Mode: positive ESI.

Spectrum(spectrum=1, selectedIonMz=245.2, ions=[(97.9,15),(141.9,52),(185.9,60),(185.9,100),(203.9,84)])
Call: Reads as inorganic or metal-containing ion. A better scan would help confirm this. (p = 0.78). RT = 5.3 min

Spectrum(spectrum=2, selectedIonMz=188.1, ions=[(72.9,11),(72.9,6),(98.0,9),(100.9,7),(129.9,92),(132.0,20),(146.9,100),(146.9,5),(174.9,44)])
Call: Reads as inorganic or metal-containing ion. A better scan would help confirm this. (p = 0.78). RT = 5.3 min

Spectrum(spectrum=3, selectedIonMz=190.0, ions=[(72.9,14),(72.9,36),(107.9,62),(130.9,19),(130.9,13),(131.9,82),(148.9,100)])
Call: Reads as inorganic or metal-containing ion. A better scan would help confirm this. (p = 0.78). RT = 5.3 min

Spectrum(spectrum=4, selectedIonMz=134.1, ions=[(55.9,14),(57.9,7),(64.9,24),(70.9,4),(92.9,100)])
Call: Reads as inorganic or metal-containing ion. A better scan would help confirm this. (p = 0.66). RT = 5.3 min

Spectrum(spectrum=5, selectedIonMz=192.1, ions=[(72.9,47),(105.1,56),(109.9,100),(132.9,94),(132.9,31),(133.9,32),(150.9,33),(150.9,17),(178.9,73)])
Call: Reads as inorganic or metal-containing ion. A better scan would help confirm this. (p = 0.78). RT = 5.3 min

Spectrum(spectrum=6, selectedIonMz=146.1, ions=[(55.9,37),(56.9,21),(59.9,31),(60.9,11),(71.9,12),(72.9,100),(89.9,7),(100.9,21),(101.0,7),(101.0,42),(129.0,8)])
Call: Reads as inorganic or metal-containing ion. A better scan would help confirm this. (p = 0.73). RT = 5.3 min

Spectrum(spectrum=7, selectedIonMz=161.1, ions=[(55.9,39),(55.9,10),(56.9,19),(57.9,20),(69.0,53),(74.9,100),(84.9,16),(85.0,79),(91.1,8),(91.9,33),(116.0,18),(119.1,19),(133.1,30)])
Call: Reads as inorganic or metal-containing ion. A better scan would help confirm this. (p = 0.78). RT = 5.3 min

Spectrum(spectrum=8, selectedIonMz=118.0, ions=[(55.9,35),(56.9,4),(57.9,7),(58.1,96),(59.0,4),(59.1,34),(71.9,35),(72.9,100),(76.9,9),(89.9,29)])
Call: Reads as inorganic or metal-containing ion. A better scan would help confirm this. (p = 0.78). RT = 5.3 min

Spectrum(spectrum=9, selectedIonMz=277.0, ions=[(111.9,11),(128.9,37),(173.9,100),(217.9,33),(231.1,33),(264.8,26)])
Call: Reads as inorganic or metal-containing ion. A better scan would help confirm this. (p = 0.78). RT = 5.3 min

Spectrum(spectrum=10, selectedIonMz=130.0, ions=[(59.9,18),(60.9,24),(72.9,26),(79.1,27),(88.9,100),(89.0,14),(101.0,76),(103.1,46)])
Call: Reads as inorganic or metal-containing ion. A better scan would help confirm this. (p = 0.78). RT = 5.3 min

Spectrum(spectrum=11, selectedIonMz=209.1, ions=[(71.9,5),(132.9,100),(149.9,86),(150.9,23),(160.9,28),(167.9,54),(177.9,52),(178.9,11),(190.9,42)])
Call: Reads as inorganic or metal-containing ion. A better scan would help confirm this. (p = 0.78). RT = 5.3 min

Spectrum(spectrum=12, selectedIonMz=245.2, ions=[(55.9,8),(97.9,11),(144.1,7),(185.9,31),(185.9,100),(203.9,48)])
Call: Reads as inorganic or metal-containing ion. A better scan would help confirm this. (p = 0.78). RT = 5.3 min

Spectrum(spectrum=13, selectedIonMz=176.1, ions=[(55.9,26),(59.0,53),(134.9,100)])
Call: Reads as inorganic or metal-containing ion. A better scan would help confirm this. (p = 0.78). RT = 5.3 min

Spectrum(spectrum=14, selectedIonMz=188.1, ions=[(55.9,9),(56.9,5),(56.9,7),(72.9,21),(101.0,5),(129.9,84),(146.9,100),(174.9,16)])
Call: Reads as inorganic or metal-containing ion. A better scan would help confirm this. (p = 0.78). RT = 5.3 min

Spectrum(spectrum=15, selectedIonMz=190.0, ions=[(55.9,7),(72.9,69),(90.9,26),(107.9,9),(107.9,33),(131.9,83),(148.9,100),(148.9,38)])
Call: Reads as inorganic or metal-containing ion. A better scan would help confirm this. (p = 0.78). RT = 5.3 min

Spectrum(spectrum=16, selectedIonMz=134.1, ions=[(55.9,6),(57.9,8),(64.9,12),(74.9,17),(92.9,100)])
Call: Reads as inorganic or metal-containing ion. A better scan would help confirm this. (p = 0.75) The spectrum may be mixed. RT = 5.3 min

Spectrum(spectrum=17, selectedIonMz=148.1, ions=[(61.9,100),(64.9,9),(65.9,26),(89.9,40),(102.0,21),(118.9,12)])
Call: Reads as inorganic or metal-containing ion. A better scan would help confirm this. (p = 0.74) The spectrum may be mixed. RT = 5.3 min

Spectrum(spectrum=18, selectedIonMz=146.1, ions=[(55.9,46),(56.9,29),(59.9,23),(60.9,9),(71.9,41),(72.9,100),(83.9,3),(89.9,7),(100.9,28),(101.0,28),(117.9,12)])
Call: Reads as inorganic or metal-containing ion. A better scan would help confirm this. (p = 0.74). RT = 5.3 min

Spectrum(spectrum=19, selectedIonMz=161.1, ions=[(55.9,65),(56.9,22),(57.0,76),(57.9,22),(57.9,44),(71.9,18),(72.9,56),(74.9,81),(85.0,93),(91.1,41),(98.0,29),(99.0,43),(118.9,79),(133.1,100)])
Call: Reads as inorganic or metal-containing ion. A better scan would help confirm this. (p = 0.78). RT = 5.3 min

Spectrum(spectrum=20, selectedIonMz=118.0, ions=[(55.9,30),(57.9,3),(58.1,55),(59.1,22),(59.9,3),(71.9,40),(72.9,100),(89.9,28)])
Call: Reads as inorganic or metal-containing ion. A better scan would help confirm this. (p = 0.78). RT = 5.3 min

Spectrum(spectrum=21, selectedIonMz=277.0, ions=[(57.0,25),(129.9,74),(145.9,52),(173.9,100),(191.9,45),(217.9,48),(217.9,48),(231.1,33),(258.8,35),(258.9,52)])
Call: Reads as inorganic or metal-containing ion. A better scan would help confirm this. (p = 0.78). RT = 5.3 min

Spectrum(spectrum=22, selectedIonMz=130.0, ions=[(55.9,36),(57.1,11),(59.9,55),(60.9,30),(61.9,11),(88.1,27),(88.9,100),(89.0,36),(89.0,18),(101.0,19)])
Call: Reads as inorganic or metal-containing ion. A better scan would help confirm this. (p = 0.78). RT = 5.3 min

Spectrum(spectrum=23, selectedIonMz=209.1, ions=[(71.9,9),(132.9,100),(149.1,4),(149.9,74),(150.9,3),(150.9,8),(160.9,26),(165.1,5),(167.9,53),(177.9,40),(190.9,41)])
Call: Reads as inorganic or metal-containing ion. A better scan would help confirm this. (p = 0.78) The spectrum may be mixed. RT = 5.3 min

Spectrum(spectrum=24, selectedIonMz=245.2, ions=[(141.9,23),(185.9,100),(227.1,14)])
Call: Reads as inorganic or metal-containing ion. A better scan would help confirm this. (p = 0.78). RT = 5.3 min

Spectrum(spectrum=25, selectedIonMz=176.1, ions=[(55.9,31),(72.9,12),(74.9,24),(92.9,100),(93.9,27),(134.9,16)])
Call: Reads as inorganic or metal-containing ion. A better scan would help confirm this. (p = 0.77). RT = 5.4 min

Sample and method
Acquired on: ABI Sciex 5600 TripleTOF
Preparation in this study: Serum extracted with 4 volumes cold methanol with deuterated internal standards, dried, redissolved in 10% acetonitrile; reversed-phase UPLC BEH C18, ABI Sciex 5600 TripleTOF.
Run type: standard
Sample: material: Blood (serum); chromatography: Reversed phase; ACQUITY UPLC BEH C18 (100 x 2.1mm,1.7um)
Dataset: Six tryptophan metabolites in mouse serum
